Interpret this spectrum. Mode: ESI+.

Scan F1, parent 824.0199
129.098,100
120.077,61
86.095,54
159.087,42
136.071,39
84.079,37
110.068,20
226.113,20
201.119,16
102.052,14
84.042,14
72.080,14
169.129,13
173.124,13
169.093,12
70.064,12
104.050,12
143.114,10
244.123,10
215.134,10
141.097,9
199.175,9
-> Low-mass fragments fit 72.080 C4H10N+, 70.064 C4H8N+. Observed at 317 s.

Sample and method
Species: Rattus sp.
MS platform: maXis
Preparation in this study: C18 reversed-phase UHPLC with Bruker maXis Impact, positive polarity LC-MS/MS.
Extract: dilution 1X
Material: pelvic floor muscle
Data set: Rat Pelvic Floor Muscles Test Dataset Upload 2
Keywords: rat, pelvic floor muscles, pregnancy
MassIVE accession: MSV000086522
